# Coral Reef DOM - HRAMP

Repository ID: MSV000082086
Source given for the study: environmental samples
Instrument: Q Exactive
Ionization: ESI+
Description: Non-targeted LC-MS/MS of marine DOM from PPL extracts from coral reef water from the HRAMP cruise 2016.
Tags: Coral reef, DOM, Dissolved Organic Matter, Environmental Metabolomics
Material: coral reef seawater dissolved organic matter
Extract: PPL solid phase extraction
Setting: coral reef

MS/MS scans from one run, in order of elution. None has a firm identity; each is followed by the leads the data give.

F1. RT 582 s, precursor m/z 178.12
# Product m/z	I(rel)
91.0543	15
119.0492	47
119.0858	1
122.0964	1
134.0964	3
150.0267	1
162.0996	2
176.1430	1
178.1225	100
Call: Low-mass fragments fit 134.0964 C9H12N+. Formula: undetermined. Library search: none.

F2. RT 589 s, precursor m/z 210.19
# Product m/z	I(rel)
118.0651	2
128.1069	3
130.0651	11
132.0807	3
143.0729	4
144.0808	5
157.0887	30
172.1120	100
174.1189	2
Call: Formula: undetermined. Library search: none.

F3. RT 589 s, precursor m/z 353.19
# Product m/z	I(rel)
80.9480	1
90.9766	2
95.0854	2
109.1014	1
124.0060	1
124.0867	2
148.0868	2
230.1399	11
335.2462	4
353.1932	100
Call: Low-mass fragments fit 148.0868 C8H10N3+, 124.0867 C6H10N3+, 109.1014 C8H13+, 95.0854 C7H11+. Formula: undetermined. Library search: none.

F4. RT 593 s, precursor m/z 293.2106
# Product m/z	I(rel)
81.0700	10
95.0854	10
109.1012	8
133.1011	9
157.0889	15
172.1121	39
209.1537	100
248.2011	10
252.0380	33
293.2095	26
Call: Low-mass fragments fit 133.1011 C10H13+, 109.1012 C8H13+, 95.0854 C7H11+, 81.0700 C6H9+. Formula: undetermined. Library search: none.

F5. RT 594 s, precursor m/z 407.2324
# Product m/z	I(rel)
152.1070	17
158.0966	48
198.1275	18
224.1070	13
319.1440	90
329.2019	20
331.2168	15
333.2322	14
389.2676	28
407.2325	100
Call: Low-mass fragments fit 158.0966 C11H12N+, 152.1070 C9H14NO+. Formula: undetermined. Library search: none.

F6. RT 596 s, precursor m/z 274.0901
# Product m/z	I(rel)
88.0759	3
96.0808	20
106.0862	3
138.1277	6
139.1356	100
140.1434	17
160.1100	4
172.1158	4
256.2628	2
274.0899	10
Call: Low-mass fragments fit 96.0808 C6H10N+. Formula: undetermined. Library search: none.

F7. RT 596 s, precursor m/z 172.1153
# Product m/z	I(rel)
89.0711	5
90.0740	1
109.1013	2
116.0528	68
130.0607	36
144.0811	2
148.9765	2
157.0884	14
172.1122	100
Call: Low-mass fragments fit 89.0711 C3H9N2O+. Formula: undetermined. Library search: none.

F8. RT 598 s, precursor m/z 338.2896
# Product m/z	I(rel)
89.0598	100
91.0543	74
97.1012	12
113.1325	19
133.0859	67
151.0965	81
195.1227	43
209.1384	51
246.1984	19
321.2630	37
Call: Low-mass fragments fit 151.0965 C6H15O4+, 133.0859 C6H13O3+, 113.1325 C8H17+, 97.1012 C7H13+, 91.0543 C7H7+, 89.0598 C4H9O2+. Commonly read as 133.0859 (polyethylene glycol unit), 91.0543 (benzyl or tropylium), 89.0598 (polyethylene glycol unit), though other structures fit. Formula: undetermined. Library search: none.

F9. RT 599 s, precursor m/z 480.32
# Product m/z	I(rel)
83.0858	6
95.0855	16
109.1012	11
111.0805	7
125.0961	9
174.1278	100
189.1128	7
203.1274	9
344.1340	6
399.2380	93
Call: Low-mass fragments fit 174.1278 C12H16N+, 125.0961 C8H13O+, 111.0805 C7H11O+, 109.1012 C8H13+, 95.0855 C7H11+, 83.0858 C6H11+. Formula: undetermined. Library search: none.

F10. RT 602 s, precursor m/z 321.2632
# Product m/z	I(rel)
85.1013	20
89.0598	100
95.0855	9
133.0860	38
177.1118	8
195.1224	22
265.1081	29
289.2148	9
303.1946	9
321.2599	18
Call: Low-mass fragments fit 133.0860 C6H13O3+, 95.0855 C7H11+, 89.0598 C4H9O2+, 85.1013 C6H13+. Commonly read as 133.0860 (polyethylene glycol unit), 89.0598 (polyethylene glycol unit), though other structures fit. Formula: undetermined. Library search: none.

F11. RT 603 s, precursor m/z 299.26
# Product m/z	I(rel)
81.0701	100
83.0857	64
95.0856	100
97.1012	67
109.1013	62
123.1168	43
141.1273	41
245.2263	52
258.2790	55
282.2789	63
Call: Low-mass fragments fit 123.1168 C9H15+, 109.1013 C8H13+, 97.1012 C7H13+, 95.0856 C7H11+, 83.0857 C6H11+, 81.0701 C6H9+. Formula: undetermined. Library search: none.

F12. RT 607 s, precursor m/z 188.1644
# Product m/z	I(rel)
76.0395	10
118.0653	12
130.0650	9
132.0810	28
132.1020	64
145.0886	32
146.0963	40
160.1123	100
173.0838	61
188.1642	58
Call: Low-mass fragments fit 132.1020 C6H14NO2+, 76.0395 C2H6NO2+. Formula: undetermined. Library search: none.

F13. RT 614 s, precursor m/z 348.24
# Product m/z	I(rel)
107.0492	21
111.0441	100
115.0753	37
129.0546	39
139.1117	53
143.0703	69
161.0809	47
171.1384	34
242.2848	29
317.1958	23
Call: Low-mass fragments fit 171.1384 C10H19O2+, 161.0809 C7H13O4+, 143.0703 C7H11O3+, 139.1117 C9H15O+, 129.0546 C6H9O3+, 115.0753 C6H11O2+, 111.0441 C6H7O2+, 107.0492 C7H7O+. Formula: undetermined. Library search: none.

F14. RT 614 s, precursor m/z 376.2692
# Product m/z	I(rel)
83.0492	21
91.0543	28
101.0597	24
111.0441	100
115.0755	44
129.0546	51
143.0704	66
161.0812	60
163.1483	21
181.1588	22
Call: Low-mass fragments fit 163.1483 C12H19+, 161.0812 C7H13O4+, 143.0704 C7H11O3+, 129.0546 C6H9O3+, 115.0755 C6H11O2+, 111.0441 C6H7O2+, 101.0597 C5H9O2+, 91.0543 C7H7+, 83.0492 C5H7O+. Commonly read as 91.0543 (benzyl or tropylium), though other structures fit. Formula: undetermined. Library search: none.

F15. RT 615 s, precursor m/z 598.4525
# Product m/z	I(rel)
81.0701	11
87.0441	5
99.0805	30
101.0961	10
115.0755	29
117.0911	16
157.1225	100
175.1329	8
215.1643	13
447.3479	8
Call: Low-mass fragments fit 157.1225 C9H17O2+, 117.0911 C6H13O2+, 115.0755 C6H11O2+, 101.0961 C6H13O+, 99.0805 C6H11O+, 81.0701 C6H9+. Formula: undetermined. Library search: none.
